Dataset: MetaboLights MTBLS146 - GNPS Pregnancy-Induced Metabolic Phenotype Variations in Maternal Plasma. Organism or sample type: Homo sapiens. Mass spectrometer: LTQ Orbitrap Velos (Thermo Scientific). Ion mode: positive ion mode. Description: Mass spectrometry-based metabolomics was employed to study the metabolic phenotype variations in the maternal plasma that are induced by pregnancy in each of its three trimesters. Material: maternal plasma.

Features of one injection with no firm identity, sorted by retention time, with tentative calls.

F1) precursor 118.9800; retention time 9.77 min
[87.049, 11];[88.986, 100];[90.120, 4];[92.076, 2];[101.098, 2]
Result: Reads as inorganic or metal-containing ion. This scan alone may not settle the call. Confidence 0.78.

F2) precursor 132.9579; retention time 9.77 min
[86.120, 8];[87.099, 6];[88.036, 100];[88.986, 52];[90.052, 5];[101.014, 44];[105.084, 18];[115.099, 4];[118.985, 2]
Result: Reads as inorganic or metal-containing ion. This scan alone may not settle the call. Confidence 0.69.

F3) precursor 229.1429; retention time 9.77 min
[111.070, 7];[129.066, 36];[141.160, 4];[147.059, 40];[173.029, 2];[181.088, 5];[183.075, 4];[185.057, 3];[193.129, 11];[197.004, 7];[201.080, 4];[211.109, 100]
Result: The ion is C12H21O4+. This scan alone may not settle the call. Some main peaks are unassigned, so the spectrum may be mixed.

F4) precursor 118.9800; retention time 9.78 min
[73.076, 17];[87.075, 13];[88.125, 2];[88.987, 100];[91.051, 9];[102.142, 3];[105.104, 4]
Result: Reads as inorganic or metal-containing ion. This scan alone may not settle the call. Confidence 0.78.

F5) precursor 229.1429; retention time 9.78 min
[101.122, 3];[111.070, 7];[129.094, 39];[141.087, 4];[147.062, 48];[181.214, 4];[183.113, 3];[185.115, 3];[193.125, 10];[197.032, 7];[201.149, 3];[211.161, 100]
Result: Ion formula probably C12H21O4+. This scan alone may not settle the call. Some main peaks are unassigned, so the spectrum may be mixed.

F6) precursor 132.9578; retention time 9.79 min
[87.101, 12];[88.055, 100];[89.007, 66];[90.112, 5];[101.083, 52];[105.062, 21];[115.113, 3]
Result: Reads as inorganic or metal-containing ion. This scan alone may not settle the call. Confidence 0.71.

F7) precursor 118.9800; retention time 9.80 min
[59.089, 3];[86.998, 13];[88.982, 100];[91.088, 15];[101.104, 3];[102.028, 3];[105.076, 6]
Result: Reads as inorganic or metal-containing ion. This scan alone may not settle the call. Confidence 0.78.

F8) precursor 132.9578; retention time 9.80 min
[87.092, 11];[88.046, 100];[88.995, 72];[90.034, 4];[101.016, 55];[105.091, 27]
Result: Reads as inorganic or metal-containing ion. This scan alone may not settle the call. Confidence 0.68.

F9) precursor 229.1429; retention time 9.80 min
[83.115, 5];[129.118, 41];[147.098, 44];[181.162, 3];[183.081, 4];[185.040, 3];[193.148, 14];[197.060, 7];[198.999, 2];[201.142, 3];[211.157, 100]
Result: The ion is C12H21O4+. This scan alone may not settle the call. Some main peaks are unassigned, so the spectrum may be mixed.

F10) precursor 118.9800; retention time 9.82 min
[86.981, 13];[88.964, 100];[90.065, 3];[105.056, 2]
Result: Reads as inorganic or metal-containing ion. This scan alone may not settle the call. Confidence 0.78.

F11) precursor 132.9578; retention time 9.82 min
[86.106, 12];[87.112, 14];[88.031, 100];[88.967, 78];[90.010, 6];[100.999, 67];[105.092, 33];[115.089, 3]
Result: Reads as inorganic or metal-containing ion. This scan alone may not settle the call. Confidence 0.69.

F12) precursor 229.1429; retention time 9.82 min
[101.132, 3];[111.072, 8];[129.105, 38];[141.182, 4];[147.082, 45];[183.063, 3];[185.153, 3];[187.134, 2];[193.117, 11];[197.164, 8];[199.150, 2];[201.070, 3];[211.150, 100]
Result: Ion formula probably C12H21O4+. This scan alone may not settle the call. Some main peaks are unassigned, so the spectrum may be mixed.

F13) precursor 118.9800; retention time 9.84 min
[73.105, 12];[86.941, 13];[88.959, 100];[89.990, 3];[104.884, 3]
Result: Reads as inorganic or metal-containing ion. Confidence 0.80.

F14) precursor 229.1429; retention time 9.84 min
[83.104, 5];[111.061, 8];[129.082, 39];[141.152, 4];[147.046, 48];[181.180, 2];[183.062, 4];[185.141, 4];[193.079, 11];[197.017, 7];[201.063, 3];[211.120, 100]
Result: Ion formula probably C12H21O4+. This scan alone may not settle the call. Some main peaks are unassigned, so the spectrum may be mixed.

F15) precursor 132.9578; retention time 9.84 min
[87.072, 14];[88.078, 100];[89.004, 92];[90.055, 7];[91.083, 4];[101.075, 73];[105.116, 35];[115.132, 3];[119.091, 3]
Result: Reads as inorganic or metal-containing ion. This scan alone may not settle the call. Confidence 0.69.

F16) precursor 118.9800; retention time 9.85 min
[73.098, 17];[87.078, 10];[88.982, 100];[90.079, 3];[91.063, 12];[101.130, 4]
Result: Reads as inorganic or metal-containing ion. This scan alone may not settle the call. Confidence 0.78.

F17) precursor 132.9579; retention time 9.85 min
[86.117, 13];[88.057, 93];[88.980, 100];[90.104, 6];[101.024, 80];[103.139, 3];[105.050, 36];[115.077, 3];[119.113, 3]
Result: Reads as inorganic or metal-containing ion. This scan alone may not settle the call. Confidence 0.72.

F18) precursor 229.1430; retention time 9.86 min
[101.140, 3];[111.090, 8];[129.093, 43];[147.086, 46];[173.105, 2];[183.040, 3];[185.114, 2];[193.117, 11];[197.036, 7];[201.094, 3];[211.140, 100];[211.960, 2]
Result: Ion formula probably C12H21O4+. Some main peaks are unassigned, so the spectrum may be mixed.

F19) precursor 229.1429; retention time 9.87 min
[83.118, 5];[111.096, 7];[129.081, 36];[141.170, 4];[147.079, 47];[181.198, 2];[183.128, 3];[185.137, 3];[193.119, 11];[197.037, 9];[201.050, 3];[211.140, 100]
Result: Ion formula probably C12H21O4+. Some main peaks are unassigned, so the spectrum may be mixed.
